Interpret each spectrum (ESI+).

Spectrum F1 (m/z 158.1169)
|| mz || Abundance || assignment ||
|| 53.038 || 13 || C4H5+ ||
|| 58.065 || 31 || C3H8N+ ||
|| 70.063 || 49 || C4H8N+ (loss of C4H8O2) ||
|| 81.070 || 17 || C6H9+ (loss of C2H7NO2) ||
|| 82.063 || 16 ||  ||
|| 86.058 || 35 ||  ||
|| 87.068 || 90 ||  ||
|| 88.075 || 23 || C4H10NO+ (loss of C4H6O) ||
|| 98.095 || 100 || C6H12N+ (loss of C2H4O2) ||
|| 158.116 || 14 || C8H16NO2+ precursor ||
Ion C8H16NO2+, likely [M+H]+ of C8H15NO2; structure open. Confidence 0.73. Observed at 0.6 min.

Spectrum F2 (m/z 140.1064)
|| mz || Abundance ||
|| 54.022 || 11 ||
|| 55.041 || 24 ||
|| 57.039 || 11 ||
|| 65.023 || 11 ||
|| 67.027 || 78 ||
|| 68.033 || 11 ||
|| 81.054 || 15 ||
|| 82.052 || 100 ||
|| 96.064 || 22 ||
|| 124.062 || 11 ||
Ion formula C8H14NO+; adduct and structure open. A better scan would help confirm this. Some main peaks are unassigned, so the spectrum may be mixed. Observed at 0.8 min.

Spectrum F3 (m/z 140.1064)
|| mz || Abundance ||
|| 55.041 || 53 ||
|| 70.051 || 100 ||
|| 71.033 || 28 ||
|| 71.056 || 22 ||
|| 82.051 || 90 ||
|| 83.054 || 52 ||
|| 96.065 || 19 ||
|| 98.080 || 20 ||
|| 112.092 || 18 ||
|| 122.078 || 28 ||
Best ion formula, uncertain: C8H14NO+. Some main peaks are unassigned, so the spectrum may be mixed. Observed at 0.8 min.

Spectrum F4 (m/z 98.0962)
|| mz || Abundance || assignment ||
|| 53.038 || 40 || C4H5+ (loss of C2H7N) ||
|| 55.054 || 100 || C4H7+ (loss of C2H5N) ||
|| 56.058 || 25 ||  ||
|| 68.049 || 12 || C4H6N+ (loss of C2H6) ||
|| 69.034 || 8 ||  ||
|| 70.065 || 21 || C4H8N+ (loss of C2H4) ||
|| 71.069 || 11 ||  ||
|| 79.054 || 10 ||  ||
|| 82.063 || 18 ||  ||
|| 98.094 || 8 ||  ||
Ion C6H12N+, likely [M+H]+ of C6H11N; structure open. Confidence 0.90. Observed at 0.7 min.

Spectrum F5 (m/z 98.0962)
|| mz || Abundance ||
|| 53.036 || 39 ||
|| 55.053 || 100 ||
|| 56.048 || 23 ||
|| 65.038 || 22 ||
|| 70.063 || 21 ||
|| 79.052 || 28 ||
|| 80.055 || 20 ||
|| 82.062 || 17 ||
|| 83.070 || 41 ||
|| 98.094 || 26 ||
Ion formula C6H12N+; adduct and structure open. A better scan would help confirm this. Some main peaks are unassigned, so the spectrum may be mixed. Observed at 0.8 min.

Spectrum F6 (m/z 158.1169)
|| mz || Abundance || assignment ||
|| 70.064 || 17 || C4H8N+ (loss of C4H8O2) ||
|| 71.049 || 8 || C4H7O+ (loss of C4H9NO) ||
|| 72.080 || 12 || C4H10N+ (loss of C4H6O2) ||
|| 86.061 || 42 || C4H8NO+ (loss of C4H8O) ||
|| 87.068 || 36 ||  ||
|| 88.073 || 28 ||  ||
|| 96.080 || 10 || C6H10N+ (loss of C2H6O2) ||
|| 98.096 || 67 || C6H12N+ (loss of C2H4O2) ||
|| 140.108 || 31 ||  ||
|| 158.117 || 100 || C8H16NO2+ precursor ||
Ion C8H16NO2+, likely [M+H]+ of C8H15NO2; structure open. Confidence 0.74. Observed at 0.6 min.

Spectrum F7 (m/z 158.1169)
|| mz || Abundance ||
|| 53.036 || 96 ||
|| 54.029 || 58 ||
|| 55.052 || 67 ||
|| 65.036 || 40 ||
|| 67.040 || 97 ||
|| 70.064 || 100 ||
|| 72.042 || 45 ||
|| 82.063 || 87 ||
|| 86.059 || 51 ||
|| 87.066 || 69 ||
Ion C8H16NO2+, likely [M+H]+ of C8H15NO2; structure open. Some main peaks are unassigned, so the spectrum may be mixed. Observed at 0.8 min.

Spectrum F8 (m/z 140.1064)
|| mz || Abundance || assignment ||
|| 53.037 || 37 || C4H5+ (loss of C4H9NO) ||
|| 54.032 || 12 ||  ||
|| 58.064 || 10 || C3H8N+ (loss of C5H6O) ||
|| 65.036 || 15 ||  ||
|| 67.041 || 17 ||  ||
|| 68.044 || 9 ||  ||
|| 81.056 || 25 ||  ||
|| 82.064 || 100 || C5H8N+ (loss of C3H6O) ||
|| 106.064 || 26 || C7H8N+ (loss of CH6O) ||
|| 124.070 || 13 ||  ||
Ion C8H14NO+, likely [M+H]+ of C8H13NO; structure open. A better scan would help confirm this. Confidence 0.90. Observed at 0.7 min.

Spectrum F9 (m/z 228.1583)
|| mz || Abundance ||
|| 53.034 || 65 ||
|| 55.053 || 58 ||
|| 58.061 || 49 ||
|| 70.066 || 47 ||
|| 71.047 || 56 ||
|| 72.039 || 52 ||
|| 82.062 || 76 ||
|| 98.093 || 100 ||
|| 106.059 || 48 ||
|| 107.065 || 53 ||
Best ion formula, uncertain: C12H22NO3+. Some main peaks are unassigned, so the spectrum may be mixed. Observed at 0.6 min.

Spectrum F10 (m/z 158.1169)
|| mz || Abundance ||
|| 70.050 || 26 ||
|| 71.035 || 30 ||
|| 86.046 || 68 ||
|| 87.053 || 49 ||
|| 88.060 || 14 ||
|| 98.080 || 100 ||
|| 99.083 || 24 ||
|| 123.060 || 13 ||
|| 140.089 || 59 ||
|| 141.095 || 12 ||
Best ion formula, uncertain: C8H16NO2+. A better scan would help confirm this. Some main peaks are unassigned, so the spectrum may be mixed. Observed at 0.8 min.

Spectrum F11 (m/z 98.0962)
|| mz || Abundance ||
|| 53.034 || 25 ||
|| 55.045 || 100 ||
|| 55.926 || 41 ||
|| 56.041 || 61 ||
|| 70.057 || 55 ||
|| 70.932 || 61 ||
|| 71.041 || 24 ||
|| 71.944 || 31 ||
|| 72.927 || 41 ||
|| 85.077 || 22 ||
Ion formula C6H12N+; adduct and structure open. A better scan would help confirm this. Some main peaks are unassigned, so the spectrum may be mixed. Observed at 0.6 min.

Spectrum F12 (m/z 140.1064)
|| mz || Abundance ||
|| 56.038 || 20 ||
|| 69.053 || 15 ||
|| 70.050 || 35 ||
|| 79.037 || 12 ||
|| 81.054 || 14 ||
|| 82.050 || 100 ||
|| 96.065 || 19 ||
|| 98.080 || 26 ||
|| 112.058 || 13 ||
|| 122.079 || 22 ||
Best ion formula, uncertain: C8H14NO+. Some main peaks are unassigned, so the spectrum may be mixed. Observed at 0.8 min.

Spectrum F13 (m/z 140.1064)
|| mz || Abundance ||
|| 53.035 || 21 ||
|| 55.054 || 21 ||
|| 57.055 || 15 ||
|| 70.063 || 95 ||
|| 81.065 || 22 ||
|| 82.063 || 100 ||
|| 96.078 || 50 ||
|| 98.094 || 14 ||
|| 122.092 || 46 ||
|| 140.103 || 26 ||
Ion formula C8H14NO+; adduct and structure open. A better scan would help confirm this. Some main peaks are unassigned, so the spectrum may be mixed. Observed at 0.8 min.

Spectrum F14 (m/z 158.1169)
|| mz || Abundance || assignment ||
|| 58.063 || 13 || C3H8N+ ||
|| 70.065 || 40 || C4H8N+ (loss of C4H8O2) ||
|| 71.046 || 22 ||  ||
|| 72.046 || 16 || C3H6NO+ (loss of C5H10O) ||
|| 81.066 || 16 ||  ||
|| 86.059 || 47 || C4H8NO+ (loss of C4H8O) ||
|| 87.066 || 100 ||  ||
|| 88.072 || 13 ||  ||
|| 96.079 || 17 || C6H10N+ (loss of C2H6O2) ||
|| 98.095 || 89 || C6H12N+ (loss of C2H4O2) ||
Ion formula C8H16NO2+; adduct and structure open. A better scan would help confirm this. Confidence 0.96. Observed at 0.8 min.

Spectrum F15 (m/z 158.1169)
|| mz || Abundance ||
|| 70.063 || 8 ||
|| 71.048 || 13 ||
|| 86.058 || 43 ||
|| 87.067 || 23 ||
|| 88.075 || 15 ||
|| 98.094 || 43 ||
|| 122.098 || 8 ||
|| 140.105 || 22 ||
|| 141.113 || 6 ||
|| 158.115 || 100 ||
Small ions: 88.075 C4H10NO+, 86.058 C4H8NO+. Observed at 0.8 min.

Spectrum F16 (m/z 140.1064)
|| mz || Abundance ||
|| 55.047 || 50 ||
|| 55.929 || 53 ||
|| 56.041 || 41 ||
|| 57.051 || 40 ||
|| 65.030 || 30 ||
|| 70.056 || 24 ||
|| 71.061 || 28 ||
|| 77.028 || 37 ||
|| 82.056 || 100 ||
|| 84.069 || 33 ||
Best ion formula, uncertain: C8H14NO+. A better scan would help confirm this. Some main peaks are unassigned, so the spectrum may be mixed. Observed at 0.6 min.

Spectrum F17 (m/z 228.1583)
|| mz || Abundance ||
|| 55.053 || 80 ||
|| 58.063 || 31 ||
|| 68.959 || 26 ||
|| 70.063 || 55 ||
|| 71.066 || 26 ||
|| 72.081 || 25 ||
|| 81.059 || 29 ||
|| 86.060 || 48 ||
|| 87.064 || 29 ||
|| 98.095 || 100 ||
Ion C12H22NO3+, likely [M+H]+ of C12H21NO3; structure open. Observed at 0.6 min.

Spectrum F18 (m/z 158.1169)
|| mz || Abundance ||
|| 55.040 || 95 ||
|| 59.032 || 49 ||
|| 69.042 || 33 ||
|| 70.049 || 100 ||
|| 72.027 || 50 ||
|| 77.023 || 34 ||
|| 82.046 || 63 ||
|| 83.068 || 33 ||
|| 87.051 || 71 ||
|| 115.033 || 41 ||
Best ion formula, uncertain: C8H16NO2+. Some main peaks are unassigned, so the spectrum may be mixed. Observed at 0.8 min.

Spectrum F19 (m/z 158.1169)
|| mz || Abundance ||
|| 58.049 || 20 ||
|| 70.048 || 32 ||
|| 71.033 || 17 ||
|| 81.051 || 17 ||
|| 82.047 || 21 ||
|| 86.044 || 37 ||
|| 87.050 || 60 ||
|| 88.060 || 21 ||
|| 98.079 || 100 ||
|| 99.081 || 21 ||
Best ion formula, uncertain: C8H16NO2+. A better scan would help confirm this. Some main peaks are unassigned, so the spectrum may be mixed. Observed at 0.8 min.

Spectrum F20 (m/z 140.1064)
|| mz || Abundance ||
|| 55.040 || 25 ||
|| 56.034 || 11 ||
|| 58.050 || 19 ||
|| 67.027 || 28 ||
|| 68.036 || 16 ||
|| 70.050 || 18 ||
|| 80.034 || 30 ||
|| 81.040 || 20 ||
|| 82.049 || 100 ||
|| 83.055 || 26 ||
Ion formula C8H14NO+; adduct and structure open. A better scan would help confirm this. Some main peaks are unassigned, so the spectrum may be mixed. Observed at 0.8 min.

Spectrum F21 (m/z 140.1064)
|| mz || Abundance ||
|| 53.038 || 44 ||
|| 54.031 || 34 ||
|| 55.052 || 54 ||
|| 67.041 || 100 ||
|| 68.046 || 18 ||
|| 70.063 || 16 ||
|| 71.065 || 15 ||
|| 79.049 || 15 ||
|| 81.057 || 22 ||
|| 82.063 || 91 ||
Ion formula C8H14NO+; adduct and structure open. A better scan would help confirm this. Some main peaks are unassigned, so the spectrum may be mixed. Observed at 0.6 min.

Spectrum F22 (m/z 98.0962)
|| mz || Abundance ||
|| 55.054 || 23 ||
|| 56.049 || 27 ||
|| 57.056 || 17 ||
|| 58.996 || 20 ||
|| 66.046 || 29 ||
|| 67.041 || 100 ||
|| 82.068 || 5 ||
Ion C6H12N+, likely [M+H]+ of C6H11N; structure open. Observed at 0.7 min.

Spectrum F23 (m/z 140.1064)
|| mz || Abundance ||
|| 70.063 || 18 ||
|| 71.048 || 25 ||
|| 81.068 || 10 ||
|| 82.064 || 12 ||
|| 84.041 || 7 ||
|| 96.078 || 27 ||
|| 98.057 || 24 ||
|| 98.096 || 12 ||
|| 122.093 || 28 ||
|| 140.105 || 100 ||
Precursor loses C2H2O to 98.096. Small ions: 98.096 C6H12N+, 70.063 C4H8N+. Possible markers: 70.063 (proline immonium). Observed at 0.8 min.

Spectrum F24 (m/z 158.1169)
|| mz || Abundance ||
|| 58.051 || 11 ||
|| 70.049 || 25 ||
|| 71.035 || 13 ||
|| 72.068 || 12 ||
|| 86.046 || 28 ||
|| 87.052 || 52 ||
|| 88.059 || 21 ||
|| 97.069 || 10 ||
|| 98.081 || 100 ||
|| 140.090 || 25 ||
Best ion formula, uncertain: C8H16NO2+. A better scan would help confirm this. Some main peaks are unassigned, so the spectrum may be mixed. Observed at 0.8 min.

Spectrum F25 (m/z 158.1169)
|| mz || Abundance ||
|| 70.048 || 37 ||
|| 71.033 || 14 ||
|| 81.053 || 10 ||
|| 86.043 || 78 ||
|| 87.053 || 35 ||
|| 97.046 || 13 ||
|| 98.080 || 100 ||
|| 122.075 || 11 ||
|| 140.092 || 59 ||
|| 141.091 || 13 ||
Best ion formula, uncertain: C8H16NO2+. A better scan would help confirm this. Some main peaks are unassigned, so the spectrum may be mixed. Observed at 0.8 min.

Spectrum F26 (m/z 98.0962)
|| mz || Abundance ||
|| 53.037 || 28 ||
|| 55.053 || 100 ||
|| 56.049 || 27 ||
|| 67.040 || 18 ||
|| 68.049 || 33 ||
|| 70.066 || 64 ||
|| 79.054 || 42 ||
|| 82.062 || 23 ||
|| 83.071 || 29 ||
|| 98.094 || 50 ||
Precursor loses C2H4 to 70.066, C3H6 to 56.049, C2H7N to 53.037. Candidate ion formulas, none certain: C6H12N+, score 0.89. The first would be C6H11N as [M+H]+. If C6H12N+: peaks explained: 70.066 C4H8N+, 68.049 C4H6N+, 56.049 C3H6N+, 55.053 C4H7+, 53.037 C4H5+. Observed at 0.7 min.

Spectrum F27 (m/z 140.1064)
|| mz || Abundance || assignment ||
|| 52.998 || 13 ||  ||
|| 59.050 || 10 || C3H7O+ (loss of C5H7N) ||
|| 70.064 || 100 || C4H8N+ (loss of C4H6O) ||
|| 71.065 || 11 ||  ||
|| 80.066 || 11 ||  ||
|| 81.069 || 16 || C6H9+ (loss of C2H5NO) ||
|| 82.064 || 74 || C5H8N+ (loss of C3H6O) ||
|| 96.078 || 17 ||  ||
|| 107.069 || 17 ||  ||
|| 125.082 || 11 ||  ||
Ion formula C8H14NO+; adduct and structure open. A better scan would help confirm this. Confidence 0.94. Observed at 0.7 min.

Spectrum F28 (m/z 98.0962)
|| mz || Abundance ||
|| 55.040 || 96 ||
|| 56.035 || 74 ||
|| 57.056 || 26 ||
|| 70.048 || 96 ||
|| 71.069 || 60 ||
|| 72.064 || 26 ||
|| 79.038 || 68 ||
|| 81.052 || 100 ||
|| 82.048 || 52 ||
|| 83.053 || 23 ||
Best ion formula, uncertain: C6H12N+. A better scan would help confirm this. Observed at 0.8 min.

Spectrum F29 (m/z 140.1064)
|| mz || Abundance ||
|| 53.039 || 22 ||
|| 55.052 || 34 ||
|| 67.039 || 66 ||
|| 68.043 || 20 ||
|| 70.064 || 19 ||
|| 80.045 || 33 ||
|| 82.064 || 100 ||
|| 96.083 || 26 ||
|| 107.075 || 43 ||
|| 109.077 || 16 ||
Ion formula C8H14NO+; adduct and structure open. Some main peaks are unassigned, so the spectrum may be mixed. Observed at 0.7 min.

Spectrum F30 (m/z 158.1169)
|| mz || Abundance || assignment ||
|| 70.063 || 10 ||  ||
|| 71.049 || 5 || C4H7O+ (loss of C4H9NO) ||
|| 72.079 || 6 ||  ||
|| 73.082 || 5 ||  ||
|| 86.058 || 27 || C4H8NO+ (loss of C4H8O) ||
|| 87.067 || 15 ||  ||
|| 88.075 || 5 || C4H10NO+ (loss of C4H6O) ||
|| 98.094 || 40 ||  ||
|| 140.107 || 21 || C8H14NO+ (loss of H2O) ||
|| 158.116 || 100 || C8H16NO2+ precursor ||
Ion C8H16NO2+, likely [M+H]+ of C8H15NO2; structure open. Confidence 0.73. Observed at 0.7 min.

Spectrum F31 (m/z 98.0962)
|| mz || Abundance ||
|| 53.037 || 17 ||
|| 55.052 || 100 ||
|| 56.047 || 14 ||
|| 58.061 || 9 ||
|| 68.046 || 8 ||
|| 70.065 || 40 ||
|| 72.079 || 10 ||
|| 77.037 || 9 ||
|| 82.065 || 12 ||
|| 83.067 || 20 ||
Ion C6H12N+, likely [M+H]+ of C6H11N; structure open. Some main peaks are unassigned, so the spectrum may be mixed. Observed at 0.8 min.

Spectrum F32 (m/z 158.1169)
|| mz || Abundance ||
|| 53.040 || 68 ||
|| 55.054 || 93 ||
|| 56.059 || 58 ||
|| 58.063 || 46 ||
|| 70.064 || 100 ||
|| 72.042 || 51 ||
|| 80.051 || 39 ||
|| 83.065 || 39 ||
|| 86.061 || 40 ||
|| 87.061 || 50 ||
Ion formula C8H16NO2+; adduct and structure open. Some main peaks are unassigned, so the spectrum may be mixed. Observed at 0.7 min.

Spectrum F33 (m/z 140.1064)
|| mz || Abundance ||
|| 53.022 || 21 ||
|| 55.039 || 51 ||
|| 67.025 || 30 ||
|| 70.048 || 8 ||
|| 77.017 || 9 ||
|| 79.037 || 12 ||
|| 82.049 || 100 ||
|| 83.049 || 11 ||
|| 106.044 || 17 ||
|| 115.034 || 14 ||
Best ion formula, uncertain: C8H14NO+. Some main peaks are unassigned, so the spectrum may be mixed. Observed at 0.8 min.

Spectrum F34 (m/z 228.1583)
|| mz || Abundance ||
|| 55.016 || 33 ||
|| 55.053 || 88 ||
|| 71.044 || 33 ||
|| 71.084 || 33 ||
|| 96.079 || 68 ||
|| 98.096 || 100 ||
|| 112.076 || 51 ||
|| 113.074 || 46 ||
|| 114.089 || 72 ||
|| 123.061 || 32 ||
Ion formula C12H22NO3+; adduct and structure open. Observed at 0.8 min.

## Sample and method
Organism or sample type: Antarctic bacteria
Acquired on: Agilent QTOF
Preparation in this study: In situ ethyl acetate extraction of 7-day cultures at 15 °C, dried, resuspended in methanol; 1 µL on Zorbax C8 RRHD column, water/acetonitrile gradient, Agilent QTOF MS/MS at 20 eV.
Sample metadata: medium: YES; treatment: untreated control
Study: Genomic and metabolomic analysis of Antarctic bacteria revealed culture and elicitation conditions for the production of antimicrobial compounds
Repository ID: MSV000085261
